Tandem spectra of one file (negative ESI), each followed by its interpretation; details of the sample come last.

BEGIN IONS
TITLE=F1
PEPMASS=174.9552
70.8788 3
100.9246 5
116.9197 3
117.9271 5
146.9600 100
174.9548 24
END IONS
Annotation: Reads as inorganic or metal-containing ion. Retention 6.4 min. Collision energy 21.5.

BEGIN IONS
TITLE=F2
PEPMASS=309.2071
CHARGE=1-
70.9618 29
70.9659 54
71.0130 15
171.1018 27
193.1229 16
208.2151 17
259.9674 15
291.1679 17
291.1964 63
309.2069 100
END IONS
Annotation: Best ion formula, uncertain: C18H29O4-. Retention 6.5 min. Collision energy 21.5.

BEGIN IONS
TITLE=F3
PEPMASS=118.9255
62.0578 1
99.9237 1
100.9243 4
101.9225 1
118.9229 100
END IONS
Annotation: Reads as inorganic or metal-containing ion. Retention 6.5 min. Collision energy 21.5.

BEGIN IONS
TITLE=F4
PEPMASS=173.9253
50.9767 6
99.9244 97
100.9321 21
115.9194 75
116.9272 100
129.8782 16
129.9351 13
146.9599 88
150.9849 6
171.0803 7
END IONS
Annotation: Reads as inorganic or metal-containing ion. Retention 6.4 min. Collision energy 21.5.

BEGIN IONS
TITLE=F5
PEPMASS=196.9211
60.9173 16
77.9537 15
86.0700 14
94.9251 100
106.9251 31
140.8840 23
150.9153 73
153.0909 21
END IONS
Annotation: Reads as inorganic or metal-containing ion. A better scan would help confirm this. Retention 6.4 min. Collision energy 21.5.

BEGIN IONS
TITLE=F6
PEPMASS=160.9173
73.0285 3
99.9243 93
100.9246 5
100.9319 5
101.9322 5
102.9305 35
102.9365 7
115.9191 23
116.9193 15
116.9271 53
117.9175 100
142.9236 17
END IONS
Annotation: Reads as inorganic or metal-containing ion. The spectrum may be mixed. Retention 6.5 min. Collision energy 21.5.

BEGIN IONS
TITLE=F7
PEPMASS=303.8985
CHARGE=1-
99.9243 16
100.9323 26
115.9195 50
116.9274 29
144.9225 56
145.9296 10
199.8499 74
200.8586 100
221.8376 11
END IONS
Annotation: Reads as inorganic or metal-containing ion. Retention 6.4 min. Collision energy 21.5.

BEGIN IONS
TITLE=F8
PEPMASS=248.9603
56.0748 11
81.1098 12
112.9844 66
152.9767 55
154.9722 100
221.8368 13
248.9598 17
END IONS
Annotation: Reads as inorganic or metal-containing ion. Retention 6.4 min. Collision energy 21.5.

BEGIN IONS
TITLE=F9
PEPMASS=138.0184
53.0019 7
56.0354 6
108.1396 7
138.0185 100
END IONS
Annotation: Reads as inorganic or metal-containing ion. A better scan would help confirm this. Retention 6.4 min. Collision energy 21.5.

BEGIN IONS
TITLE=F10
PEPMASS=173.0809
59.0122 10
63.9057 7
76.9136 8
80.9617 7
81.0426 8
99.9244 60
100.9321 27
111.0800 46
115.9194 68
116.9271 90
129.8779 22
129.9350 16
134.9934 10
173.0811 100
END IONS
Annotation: Reads as inorganic or metal-containing ion. Retention 6.5 min. Collision energy 21.5.

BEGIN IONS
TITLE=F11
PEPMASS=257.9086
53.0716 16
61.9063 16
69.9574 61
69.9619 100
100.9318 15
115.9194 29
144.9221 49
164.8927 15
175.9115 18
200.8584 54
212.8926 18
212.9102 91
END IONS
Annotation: Reads as inorganic or metal-containing ion. Retention 6.4 min. Collision energy 21.5.

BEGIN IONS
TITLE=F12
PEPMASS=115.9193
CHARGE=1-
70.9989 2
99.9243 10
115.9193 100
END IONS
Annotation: Reads as inorganic or metal-containing ion. A better scan would help confirm this. Retention 6.5 min. Collision energy 21.5.

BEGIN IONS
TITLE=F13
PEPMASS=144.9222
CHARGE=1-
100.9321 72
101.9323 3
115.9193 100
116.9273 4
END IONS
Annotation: Reads as inorganic or metal-containing ion. Retention 6.5 min. Collision energy 21.5.

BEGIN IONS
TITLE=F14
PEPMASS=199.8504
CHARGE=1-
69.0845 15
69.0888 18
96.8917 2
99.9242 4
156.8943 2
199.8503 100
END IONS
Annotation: Reads as inorganic or metal-containing ion. A better scan would help confirm this. Retention 6.4 min. Collision energy 21.5.

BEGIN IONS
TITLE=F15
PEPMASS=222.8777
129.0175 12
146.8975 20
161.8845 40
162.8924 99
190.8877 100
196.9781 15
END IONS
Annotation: Reads as inorganic or metal-containing ion. Retention 6.5 min. Collision energy 21.5.

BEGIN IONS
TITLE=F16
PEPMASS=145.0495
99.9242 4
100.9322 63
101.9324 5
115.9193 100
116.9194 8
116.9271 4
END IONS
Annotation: Reads as inorganic or metal-containing ion. The spectrum may be mixed. Retention 6.5 min. Collision energy 21.5.

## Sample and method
Organism or sample type: Solanum lycopersicum
Acquired on: Thermo Q Exactive Plus Orbitrap
Treatment: hypoxia (48 h waterlogging)
Strain: Moneymaker
Extract: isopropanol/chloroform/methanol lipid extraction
Method: C30 reversed phase, negative mode
Material: roots
Title: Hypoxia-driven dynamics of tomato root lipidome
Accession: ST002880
